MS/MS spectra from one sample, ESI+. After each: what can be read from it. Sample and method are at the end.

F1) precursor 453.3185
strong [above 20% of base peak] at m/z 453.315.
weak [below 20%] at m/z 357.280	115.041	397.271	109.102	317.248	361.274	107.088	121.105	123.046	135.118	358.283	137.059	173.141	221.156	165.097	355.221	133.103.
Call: Unassigned. RT = 6.9 min

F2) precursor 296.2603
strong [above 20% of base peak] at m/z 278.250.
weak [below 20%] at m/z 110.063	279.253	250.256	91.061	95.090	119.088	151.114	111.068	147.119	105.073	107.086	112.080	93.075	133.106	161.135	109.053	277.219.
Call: Tentative composition C18H34NO2+. RT = 7.0 min.
Peak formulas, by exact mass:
m/z 151.114 C10H15O+
m/z 250.256 C17H32N+
m/z 278.250 C18H32NO+

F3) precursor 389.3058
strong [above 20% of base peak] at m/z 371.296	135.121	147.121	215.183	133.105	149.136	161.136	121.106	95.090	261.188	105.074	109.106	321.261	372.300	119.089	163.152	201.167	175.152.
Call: The ion is C25H41O3+. A better scan would help confirm this. Much of the strong signal is not assigned to this ion. RT = 7.0 min

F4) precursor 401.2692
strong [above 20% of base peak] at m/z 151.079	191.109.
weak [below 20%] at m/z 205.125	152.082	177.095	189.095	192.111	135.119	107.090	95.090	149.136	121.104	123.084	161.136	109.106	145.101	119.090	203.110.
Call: Tentative composition C23H38NaO4+. Another ion of the same compound would help confirm this. Much of the strong signal is not assigned to this ion. RT = 7.2 min

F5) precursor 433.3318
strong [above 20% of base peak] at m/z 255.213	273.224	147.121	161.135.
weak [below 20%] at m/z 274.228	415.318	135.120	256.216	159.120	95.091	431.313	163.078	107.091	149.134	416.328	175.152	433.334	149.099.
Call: Tentative composition C27H45O4+. A better scan would help confirm this. RT = 7.2 min.
Ranked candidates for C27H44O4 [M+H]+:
17% CC1COC(C2(O)OC3CC4C5CCC6CC(O)CCC6(C)C5CCC4(C)C3C2C)C1
4% CC1COC2(OC3CC4C5CCC6CC(O)CCC6(C)C5CCC4(C)C3C2C)C(O)C1
4% Barbourgenin, CC1C2C(CC3C4CCC5CC(O)CCC5(C)C4CCC32C)OC12CCC(CO)CO2
75% other
Peak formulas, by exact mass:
m/z 149.099 C10H13O+
m/z 149.134 C11H17+
m/z 163.078 C10H11O2+
m/z 255.213 C19H27+
m/z 273.224 C19H29O+
m/z 433.334 precursor

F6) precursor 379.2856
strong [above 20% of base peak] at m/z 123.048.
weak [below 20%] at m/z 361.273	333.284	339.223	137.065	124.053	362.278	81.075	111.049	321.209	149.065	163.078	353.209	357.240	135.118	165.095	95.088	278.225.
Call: Likely formula C23H38O4 ([M+H]+, ion C23H39O4+). Much of the strong signal is not assigned to this ion. RT = 7.2 min

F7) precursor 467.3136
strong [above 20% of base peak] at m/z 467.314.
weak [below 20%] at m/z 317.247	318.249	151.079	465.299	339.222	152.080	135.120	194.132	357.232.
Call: Tentative composition C28H44NaO4+. A better scan would help confirm this. RT = 7.2 min.
Peak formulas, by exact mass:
m/z 317.247 C19H34NaO2+
m/z 467.314 precursor

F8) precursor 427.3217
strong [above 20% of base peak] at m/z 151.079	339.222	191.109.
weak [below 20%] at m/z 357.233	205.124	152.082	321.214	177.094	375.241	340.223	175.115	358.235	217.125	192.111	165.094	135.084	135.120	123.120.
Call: Likely formula C28H42O3 ([M+H]+, ion C28H43O3+). Much of the strong signal is not assigned to this ion. RT = 7.2 min

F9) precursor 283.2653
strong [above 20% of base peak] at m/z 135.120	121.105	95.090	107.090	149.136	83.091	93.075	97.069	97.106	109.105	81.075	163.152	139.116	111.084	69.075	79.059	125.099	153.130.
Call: Tentative composition C18H35O2+. A better scan would help confirm this. Much of the strong signal is not assigned to this ion. RT = 7.3 min

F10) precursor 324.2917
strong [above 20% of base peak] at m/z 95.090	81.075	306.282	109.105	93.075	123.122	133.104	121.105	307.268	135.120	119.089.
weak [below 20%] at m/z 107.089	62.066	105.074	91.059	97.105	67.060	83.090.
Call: Tentative composition C20H38NO2+. A better scan would help confirm this. Much of the strong signal is not assigned to this ion. RT = 7.3 min

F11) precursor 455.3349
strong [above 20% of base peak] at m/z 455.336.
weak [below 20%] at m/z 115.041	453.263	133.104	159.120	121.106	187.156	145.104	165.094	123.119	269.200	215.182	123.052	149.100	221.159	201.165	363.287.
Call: Tentative composition C24H48NaO6+. A better scan would help confirm this. RT = 7.3 min

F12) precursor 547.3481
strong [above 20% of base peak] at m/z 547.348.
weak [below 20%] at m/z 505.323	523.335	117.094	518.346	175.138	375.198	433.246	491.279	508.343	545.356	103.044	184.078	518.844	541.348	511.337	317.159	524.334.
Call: Not annotated. RT = 7.4 min

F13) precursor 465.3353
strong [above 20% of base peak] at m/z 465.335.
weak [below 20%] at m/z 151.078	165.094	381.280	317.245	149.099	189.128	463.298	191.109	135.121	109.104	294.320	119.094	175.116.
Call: The ion is C29H46NaO3+. Another ion of the same compound would help confirm this. RT = 7.4 min

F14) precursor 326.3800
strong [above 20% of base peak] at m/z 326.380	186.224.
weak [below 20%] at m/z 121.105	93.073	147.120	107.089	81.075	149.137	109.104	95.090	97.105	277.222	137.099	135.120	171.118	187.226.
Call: [M]+ of C22H48N; probably Didecyl-dimethylammonium, CCCCCCCCCC[N+](C)(C)CCCCCCCCCC or a near isomer. RT = 7.5 min

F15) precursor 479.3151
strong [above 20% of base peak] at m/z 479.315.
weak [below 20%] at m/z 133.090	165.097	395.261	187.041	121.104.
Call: Tentative composition C29H44NaO4+. A better scan would help confirm this. RT = 7.7 min

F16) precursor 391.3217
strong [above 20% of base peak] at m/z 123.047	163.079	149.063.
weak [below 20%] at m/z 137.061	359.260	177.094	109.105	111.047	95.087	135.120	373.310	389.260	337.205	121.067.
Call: Tentative composition C25H43O3+. A better scan would help confirm this. Much of the strong signal is not assigned to this ion. RT = 7.7 min

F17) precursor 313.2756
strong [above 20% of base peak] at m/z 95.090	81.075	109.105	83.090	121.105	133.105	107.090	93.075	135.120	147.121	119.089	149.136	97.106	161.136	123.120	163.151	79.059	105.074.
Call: Tentative composition C19H37O3+. Much of the strong signal is not assigned to this ion. RT = 7.7 min

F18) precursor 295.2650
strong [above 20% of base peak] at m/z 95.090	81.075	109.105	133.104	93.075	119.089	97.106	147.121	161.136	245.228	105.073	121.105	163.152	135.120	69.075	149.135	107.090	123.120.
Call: Tentative composition C19H35O2+. Much of the strong signal is not assigned to this ion. RT = 7.8 min

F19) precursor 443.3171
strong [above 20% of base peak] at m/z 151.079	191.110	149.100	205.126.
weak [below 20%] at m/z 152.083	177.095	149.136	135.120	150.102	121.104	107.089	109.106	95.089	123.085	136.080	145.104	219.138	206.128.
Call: Tentative composition C28H43O4+. A better scan would help confirm this. Much of the strong signal is not assigned to this ion. RT = 7.9 min

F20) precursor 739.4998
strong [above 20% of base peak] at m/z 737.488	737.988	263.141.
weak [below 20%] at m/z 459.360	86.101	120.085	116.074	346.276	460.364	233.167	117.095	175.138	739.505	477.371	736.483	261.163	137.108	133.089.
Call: Tentative composition C42H67N4O7+. A better scan would help confirm this. RT = 7.9 min

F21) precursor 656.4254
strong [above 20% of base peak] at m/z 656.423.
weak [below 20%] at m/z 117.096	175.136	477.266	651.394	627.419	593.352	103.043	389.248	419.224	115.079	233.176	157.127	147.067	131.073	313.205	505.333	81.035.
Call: No annotation. RT = 7.9 min

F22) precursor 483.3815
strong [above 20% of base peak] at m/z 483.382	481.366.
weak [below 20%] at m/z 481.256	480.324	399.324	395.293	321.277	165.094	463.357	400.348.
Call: Tentative composition C30H52NaO3+. A better scan would help confirm this. RT = 8.1 min

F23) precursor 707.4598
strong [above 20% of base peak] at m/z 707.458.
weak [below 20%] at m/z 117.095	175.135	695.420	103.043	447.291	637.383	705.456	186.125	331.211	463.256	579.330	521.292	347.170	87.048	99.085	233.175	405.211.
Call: Tentative composition C34H68NaO13+. A better scan would help confirm this. RT = 8.1 min

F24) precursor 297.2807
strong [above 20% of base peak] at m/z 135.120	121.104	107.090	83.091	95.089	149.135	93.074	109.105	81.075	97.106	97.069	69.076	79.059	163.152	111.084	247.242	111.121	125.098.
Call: The ion is C19H37O2+. Much of the strong signal is not assigned to this ion. RT = 8.2 min

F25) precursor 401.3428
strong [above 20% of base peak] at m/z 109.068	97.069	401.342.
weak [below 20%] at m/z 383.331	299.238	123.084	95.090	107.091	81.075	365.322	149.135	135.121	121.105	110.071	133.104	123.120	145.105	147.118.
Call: Likely formula C27H44O2 ([M+H]+, ion C27H45O2+). Much of the strong signal is not assigned to this ion. RT = 8.2 min

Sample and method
Species: Mus musculus
Acquired on: impact
Health: Chagas disease (infected)
Latitude and longitude as deposited: 32.84 N, 117.26 W
Treatment: Trypanosoma cruzi infection (CL+Luc)
Extract: 50% methanol
Time: day 28 post-infection
Material: feces
Method: LC-MS C18 positive ESI, maXis Impact
Infection phase: post
